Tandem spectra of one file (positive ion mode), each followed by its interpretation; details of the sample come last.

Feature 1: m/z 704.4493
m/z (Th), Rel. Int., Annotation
184.0733, 100, C5H15NO4P+
86.0970, 34, C5H12N+
125.0000, 22, C2H6O4P+
704.4494, 18, C36H67NO10P+ (precursor)
60.0816, 7, C3H10N+
71.0737, 4, 
98.9846, 3, 
104.1075, 3, 
Annotation?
Tentatively the lipid PC 28:3;O2 (C36H66NO10P, [M+H]+). Collision energy 27.5.

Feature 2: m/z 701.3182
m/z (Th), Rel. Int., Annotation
701.3180, 100, C38H45N4O9+ (precursor)
669.2921, 18, C37H41N4O8+
611.2863, 8, 
111.0808, 7, C7H11O+
651.2825, 7, C37H39N4O7+
423.2216, 6, 
437.2357, 5, C28H29N4O+
579.2614, 4, 
523.2748, 4, C37H35N2O+
551.2689, 4, C35H37NO5+•
What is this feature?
C38H45N4O9+; most likely C38H44N4O9 as [M+H]+. No structure assigned. Likely class: Tetrapyrroles and derivatives. Collision energy 27.5.

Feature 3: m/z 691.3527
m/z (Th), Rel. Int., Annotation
349.2372, 100, C21H33O4+
275.2006, 27, C18H27O2+
105.0703, 23, C8H9+
81.0706, 16, C6H9+
91.0548, 15, C7H7+
133.1013, 14, C10H13+
93.0704, 13, C7H9+
119.0858, 12, C9H11+
69.0706, 12, C5H9+
97.0652, 11, C6H9O+
What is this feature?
C33H55O15+; most likely C33H54O15 as [M+H]+. No structure assigned. Collision energy 27.5.

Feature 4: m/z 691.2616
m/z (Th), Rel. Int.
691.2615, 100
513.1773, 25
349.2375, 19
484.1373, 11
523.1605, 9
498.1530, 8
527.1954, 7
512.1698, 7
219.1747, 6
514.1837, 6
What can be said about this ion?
Tentative formulas, best first: C35H39N4O11+ (100% of fragment height). Collision energy 27.5.

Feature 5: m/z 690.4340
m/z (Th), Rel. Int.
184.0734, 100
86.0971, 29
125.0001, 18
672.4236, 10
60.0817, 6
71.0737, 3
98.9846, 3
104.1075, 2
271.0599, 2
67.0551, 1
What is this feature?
Tentative formulas, best first: C35H65NO10P+ (80% of fragment height); C37H65KNO8+ (80% of fragment height). Top candidate: [M+H]+ of C35H64NO10P. If C35H65NO10P+: fragment formulas: 672.4236 C35H63NO9P+, 184.0734 C5H15NO4P+, 125.0001 C2H6O4P+, 86.0971 C5H12N+, 60.0817 C3H10N+. Collision energy 27.5.

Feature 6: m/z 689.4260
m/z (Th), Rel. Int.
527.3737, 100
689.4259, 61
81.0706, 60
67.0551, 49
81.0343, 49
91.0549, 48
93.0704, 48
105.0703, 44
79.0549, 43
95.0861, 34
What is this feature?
Precursor loses C6H10O5 to 527.3737. Small ions: 105.0703 C8H9+, 95.0861 C7H11+, 93.0704 C7H9+, 91.0549 C7H7+, 81.0706 C6H9+, 81.0343 C5H5O+, 79.0549 C6H7+. Collision energy 27.5.

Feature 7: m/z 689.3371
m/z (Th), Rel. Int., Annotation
291.1955, 100, C18H27O3+
365.2323, 85, C21H33O5+
347.2216, 57, C21H31O4+
67.0551, 42, C5H7+
85.0290, 42, C4H5O2+
79.0549, 42, C6H7+
97.0289, 41, C5H5O2+
81.0342, 39, C5H5O+
95.0497, 37, C6H7O+
81.0706, 36, C6H9+
What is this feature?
Tentative composition C33H53O15+. Collision energy 27.5.

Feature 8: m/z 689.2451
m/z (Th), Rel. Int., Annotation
602.2371, 100, 
455.1714, 47, 
483.1665, 37, 
629.2241, 26, C33H33N4O9+
657.2190, 20, C34H33N4O10+
574.2421, 14, C31H34N4O7+•
428.1870, 13, C27H26NO4+
427.1778, 12, 
689.2463, 12, C35H37N4O11+ (precursor)
413.1612, 11, 
Annotation?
Tentative composition C35H37N4O11+. Collision energy 27.5.

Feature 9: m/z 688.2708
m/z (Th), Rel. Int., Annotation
494.1924, 100, C26H28N3O7+
325.1184, 59, C18H17N2O4+
190.0500, 31, C10H8NO3+
204.0657, 22, C11H10NO3+
124.0759, 21, C7H10NO+
526.2181, 19, C24H34N2O11+•
172.0394, 17, C10H6NO2+
250.1440, 13, C14H20NO3+
297.1232, 12, 
97.0654, 12, C6H9O+
Best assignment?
Tentative composition C33H42N3O13+. Collision energy 27.5.

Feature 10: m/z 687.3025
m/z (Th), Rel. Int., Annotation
687.3021, 100, C37H43N4O9+ (precursor)
655.2764, 44, C36H39N4O8+
627.2820, 26, C35H39N4O7+
612.2571, 18, 
498.2625, 15, C27H36N3O6+
480.2126, 12, C23H32N2O9+•
235.1308, 11, 
594.2462, 10, C31H36N3O9+
448.1887, 9, C25H26N3O5+
468.2552, 9, C31H34NO3+
What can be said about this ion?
Tentative composition C37H43N4O9+. Collision energy 27.5.

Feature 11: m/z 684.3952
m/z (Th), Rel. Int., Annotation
487.3053, 100, C29H43O6+
281.1747, 41, C16H25O4+
79.0549, 36, C6H7+
93.0704, 34, C7H9+
91.0548, 26, C7H7+
67.0551, 24, C5H7+
81.0705, 22, C6H9+
105.0703, 22, C8H9+
147.1169, 22, C11H15+
207.1380, 17, C13H19O2+
Which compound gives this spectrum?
C35H58NO12+; most likely C35H54O12 as [M+NH4]+. No structure assigned. Collision energy 27.5.

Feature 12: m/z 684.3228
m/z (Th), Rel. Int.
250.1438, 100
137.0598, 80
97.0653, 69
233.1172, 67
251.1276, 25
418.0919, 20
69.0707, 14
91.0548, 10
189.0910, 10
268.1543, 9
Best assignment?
Small ions: 97.0653 C6H9O+, 91.0548 C7H7+. Collision energy 27.5.

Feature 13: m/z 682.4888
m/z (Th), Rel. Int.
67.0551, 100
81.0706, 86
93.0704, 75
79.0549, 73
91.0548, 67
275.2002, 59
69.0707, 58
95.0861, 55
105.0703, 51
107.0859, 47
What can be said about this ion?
Small ions: 107.0859 C8H11+, 105.0703 C8H9+, 95.0861 C7H11+, 93.0704 C7H9+, 91.0548 C7H7+, 81.0706 C6H9+, 79.0549 C6H7+. Collision energy 27.5.

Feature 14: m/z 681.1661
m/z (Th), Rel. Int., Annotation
301.0707, 100, C16H13O6+
286.0473, 34, C15H10O6+•
258.0526, 11, C14H10O5+•
549.1246, 3, 
681.1659, 2, C30H33O18+ (precursor)
69.0343, 2, 
85.0290, 1, 
97.0290, 1, 
302.0733, 1, 
271.0604, 1, 
Best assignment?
[M+H]+ of C30H32O18; a weak lead is Chrysoeriol 7-O-(6''-malonyl-apiosyl-glucoside), COc1cc(-c2cc(=O)c3c(O)cc(OC4OC(COC(=O)CC(=O)O)C(O)C(O)C4OC4OCC(O)(CO)C4O)cc3o2)ccc1O or something close to it. Likely class: Flavonoids. Collision energy 27.5.
Ranked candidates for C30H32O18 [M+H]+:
  Chrysoeriol 7-O-(6''-malonyl-apiosyl-glucoside), COc1cc(-c2cc(=O)c3c(O)cc(OC4OC(COC(=O)CC(=O)O)C(O)C(O)C4OC4OCC(O)(CO)C4O)cc3o2)ccc1O (0.14)
  other (0.86)

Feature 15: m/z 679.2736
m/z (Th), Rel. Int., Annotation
635.2839, 100, C35H40N4NaO6+
679.2729, 27, C36H40N4NaO8+ (precursor)
603.2589, 24, C34H36N4NaO5+
575.2632, 21, 
184.0735, 9, C10H11NNaO+
620.2610, 8, 
647.2464, 7, 
543.2348, 5, 
605.2382, 4, C33H34N4NaO6+
571.2312, 4, C32H36NaO8+
Annotation?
Tentative composition C36H40N4NaO8+. Collision energy 27.5.
Ranked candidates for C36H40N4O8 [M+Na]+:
  Cc1c2[nH]c(c1CCC(=O)O)C=c1[nH]c(c(CCC(=O)O)c1C)=Cc1[nH]c(c(CCC(=O)O)c1C)C=c1[nH]c(c(CCC(=O)O)c1C)=C2 (0.08)
  CCc1c(C)c2cc3[nH]c(cc4nc(c(CC(=O)OC)c5nc(cc1[nH]2)C(C)=C5C(=O)OC)C(CCC(=O)OC)C4C)c(C)c3C(=O)O (0.04)
  other (0.88)

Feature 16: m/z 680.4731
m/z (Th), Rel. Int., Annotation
67.0551, 100, C5H7+
81.0706, 82, C6H9+
93.0705, 75, C7H9+
69.0707, 75, C5H9+
79.0550, 74, C6H7+
97.0652, 69, C6H9O+
91.0548, 67, C7H7+
55.0551, 56, C4H7+
105.0704, 48, C8H9+
107.0859, 44, C8H11+
Identity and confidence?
Tentative composition C38H66NO9+. Collision energy 27.5.

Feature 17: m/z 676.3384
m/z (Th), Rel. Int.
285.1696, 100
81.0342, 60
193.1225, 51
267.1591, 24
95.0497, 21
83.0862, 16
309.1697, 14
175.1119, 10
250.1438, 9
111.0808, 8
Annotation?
Tentative formulas, best first: C28H54NO17+ (97% of fragment height). If C28H54NO17+: fragment formulas: 309.1697 C17H25O5+, 285.1696 C15H25O5+, 267.1591 C15H23O4+, 250.1438 C14H20NO3+, 193.1225 C12H17O2+, 175.1119 C12H15O+, 111.0808 C7H11O+, 95.0497 C6H7O+, 83.0862 C6H11+, 81.0342 C5H5O+. Collision energy 27.5.

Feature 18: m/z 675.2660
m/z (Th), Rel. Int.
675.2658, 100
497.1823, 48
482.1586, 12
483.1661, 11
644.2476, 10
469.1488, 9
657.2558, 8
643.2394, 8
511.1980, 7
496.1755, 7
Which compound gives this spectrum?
Precursor loses H2O to 657.2558. Tentative formulas, best first: C35H39N4O10+ (94% of fragment height). Collision energy 27.5.

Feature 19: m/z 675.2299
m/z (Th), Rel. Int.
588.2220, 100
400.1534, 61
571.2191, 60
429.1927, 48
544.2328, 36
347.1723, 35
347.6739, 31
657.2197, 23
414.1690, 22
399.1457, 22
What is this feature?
Precursor loses H2O to 657.2197. Tentative formulas, best first: C33H39O15+ (83% of fragment height); C34H35N4O11+ (83% of fragment height). Top candidate: [M+H]+ of C33H38O15. If C33H39O15+: fragments: 657.2197 C33H37O14+, 571.2191 C30H35O11+, 429.1927 C24H29O7+, 399.1457 C22H23O7+, 347.1723 C16H27O8+. Collision energy 27.5.

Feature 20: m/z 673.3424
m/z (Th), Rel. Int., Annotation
349.2375, 100, C21H33O4+
81.0342, 94, C5H5O+
81.0706, 78, C6H9+
97.0289, 75, C5H5O2+
67.0551, 63, C5H7+
275.2005, 60, C18H27O2+
69.0343, 57, C4H5O+
85.0291, 52, C4H5O2+
91.0548, 49, C7H7+
105.0704, 48, C8H9+
Annotation?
Tentative composition C33H53O14+. Collision energy 27.5.

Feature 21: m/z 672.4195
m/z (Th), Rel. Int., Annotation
613.3477, 100, C30H55NaO9P+
86.0971, 61, C5H12N+
489.3553, 59, C28H50NaO5+
672.4197, 59, C33H64NNaO9P+ (precursor)
146.9818, 33, C2H5NaO4P+
67.0551, 25, C5H7+
109.1015, 17, C8H13+
277.1408, 15, 
71.0738, 12, 
235.1306, 12, C12H20NaO3+
Best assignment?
C33H64NNaO9P+; most likely C33H64NO9P as [M+Na]+. No structure assigned. Likely class: Glycerophospholipids. Collision energy 27.5.

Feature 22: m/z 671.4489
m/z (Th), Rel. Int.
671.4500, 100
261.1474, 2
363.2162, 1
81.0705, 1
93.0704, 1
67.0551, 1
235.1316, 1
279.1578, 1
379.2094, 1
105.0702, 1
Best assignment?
Small ions: 105.0702 C8H9+, 93.0704 C7H9+, 81.0705 C6H9+. Tentative formulas, best first: C38H64NaO8+ (86% of fragment height). Collision energy 27.5.

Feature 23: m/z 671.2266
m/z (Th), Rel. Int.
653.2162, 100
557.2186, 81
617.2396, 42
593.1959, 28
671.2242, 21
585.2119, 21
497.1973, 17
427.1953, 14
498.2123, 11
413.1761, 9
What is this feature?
Tentative formulas, best first: C30H45ClNaO11S+ (100% of fragment height). Collision energy 27.5.

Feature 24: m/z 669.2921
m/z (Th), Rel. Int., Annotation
669.2921, 100, C37H41N4O8+ (precursor)
609.2714, 16, C35H37N4O6+
433.2036, 11, 
521.2625, 6, 
435.2209, 5, C30H29NO2+•
449.1971, 5, 
434.2128, 5, C30H28NO2+
549.2506, 4, 
522.2240, 4, C28H32N3O7+
421.2017, 3, C26H29O5+
Best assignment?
Tentative composition C37H41N4O8+. Collision energy 27.5.

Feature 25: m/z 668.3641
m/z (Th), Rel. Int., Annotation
264.1594, 100, C15H22NO3+
137.0598, 62, C8H9O2+
97.0653, 46, C6H9O+
233.1172, 39, C14H17O3+
265.1432, 22, 
69.0707, 15, C5H9+
250.1439, 12, C14H20NO3+
189.0911, 11, C12H13O2+
129.0912, 8, C7H13O2+
282.1700, 8, C15H24NO4+
Best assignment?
Tentative composition C34H54NO12+. Collision energy 27.5.

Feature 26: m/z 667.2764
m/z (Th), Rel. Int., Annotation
667.2766, 100, C37H39N4O8+ (precursor)
580.2681, 67, 
607.2553, 39, C35H35N4O6+
493.2218, 32, C27H31N3O6+•
649.2658, 32, C37H37N4O7+
635.2502, 28, C36H35N4O7+
565.2448, 28, C33H33N4O5+
579.2603, 16, C34H35N4O5+
551.2718, 10, 
521.2565, 10, 
What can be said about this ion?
C37H39N4O8+; most likely C37H38N4O8 as [M+H]+. No structure assigned. Likely class: Tetrapyrroles and derivatives. Collision energy 27.5.

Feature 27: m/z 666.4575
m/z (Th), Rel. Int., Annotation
67.0551, 100, C5H7+
81.0706, 88, C6H9+
69.0707, 85, C5H9+
79.0549, 82, C6H7+
93.0704, 76, C7H9+
91.0548, 71, C7H7+
97.0654, 66, C6H9O+
55.0551, 53, C4H7+
105.0702, 52, C8H9+
95.0861, 51, C7H11+
Annotation?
Tentative composition C37H64NO9+. Collision energy 27.5.

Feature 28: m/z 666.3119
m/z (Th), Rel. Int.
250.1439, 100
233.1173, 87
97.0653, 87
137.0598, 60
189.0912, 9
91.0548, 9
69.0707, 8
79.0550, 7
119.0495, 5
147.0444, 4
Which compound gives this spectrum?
Tentative formulas, best first: C33H48NO13+ (84% of fragment height). If C33H48NO13+: fragment formulas: 250.1439 C14H20NO3+, 233.1173 C14H17O3+, 189.0912 C12H13O2+, 137.0598 C8H9O2+, 119.0495 C8H7O+, 97.0653 C6H9O+, 91.0548 C7H7+, 79.0550 C6H7+, 69.0707 C5H9+. Collision energy 27.5.

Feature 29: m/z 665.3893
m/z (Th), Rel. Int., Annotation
67.0551, 100, C5H7+
275.2006, 69, C18H27O2+
109.1016, 67, C8H13+
81.0706, 65, C6H9+
81.0342, 50, C5H5O+
91.0548, 47, C7H7+
503.3376, 47, C30H47O6+
79.0550, 43, C6H7+
93.0705, 40, C7H9+
55.0551, 38, C4H7+
Which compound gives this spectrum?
Tentative composition C36H57O11+. Collision energy 27.5.

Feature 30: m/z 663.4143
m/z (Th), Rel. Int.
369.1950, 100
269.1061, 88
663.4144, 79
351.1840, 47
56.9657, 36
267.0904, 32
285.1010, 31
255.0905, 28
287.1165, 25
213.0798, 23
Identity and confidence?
Tentative formulas, best first: C36H60N2O7P+ (90% of fragment height). Collision energy 27.5.

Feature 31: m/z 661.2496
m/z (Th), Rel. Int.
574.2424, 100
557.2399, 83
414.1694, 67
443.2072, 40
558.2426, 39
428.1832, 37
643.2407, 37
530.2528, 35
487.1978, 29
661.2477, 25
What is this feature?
Precursor loses H2O to 643.2407. Collision energy 27.5.

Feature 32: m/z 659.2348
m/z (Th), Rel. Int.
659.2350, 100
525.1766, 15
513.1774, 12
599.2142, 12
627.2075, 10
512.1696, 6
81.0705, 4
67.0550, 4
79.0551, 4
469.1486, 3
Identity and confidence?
Precursor loses C2H4O2 to 599.2142, C6H10O4 to 513.1774. Small ions: 81.0705 C6H9+. Collision energy 27.5.

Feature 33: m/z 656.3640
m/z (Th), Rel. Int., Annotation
250.1439, 100, C14H20NO3+
137.0598, 73, C8H9O2+
233.1173, 65, C14H17O3+
97.0654, 62, C6H9O+
251.1277, 24, C14H19O4+
69.0707, 13, C5H9+
189.0912, 10, C12H13O2+
268.1543, 10, C14H22NO4+
91.0548, 10, C7H7+
119.0495, 7, C8H7O+
Which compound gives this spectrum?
Tentative composition C33H54NO12+. Collision energy 27.5.

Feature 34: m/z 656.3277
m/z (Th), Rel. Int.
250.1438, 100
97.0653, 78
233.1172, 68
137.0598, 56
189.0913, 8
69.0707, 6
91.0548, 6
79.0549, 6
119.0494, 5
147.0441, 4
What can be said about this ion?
Tentative formulas, best first: C32H50NO13+ (89% of fragment height). Top candidate: [M+NH4]+ of C32H46O13. If C32H50NO13+: main product ions: 250.1438 C14H20NO3+, 233.1172 C14H17O3+, 189.0913 C12H13O2+, 137.0598 C8H9O2+, 119.0494 C8H7O+, 97.0653 C6H9O+, 91.0548 C7H7+, 79.0549 C6H7+, 69.0707 C5H9+. Collision energy 27.5.

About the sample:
Species named by the depositors: Boehmeria nivea
MS platform: Q Exactive
Data set: Reference metabolome of Boehmeria nivea, several tissues, redundant spectra removed
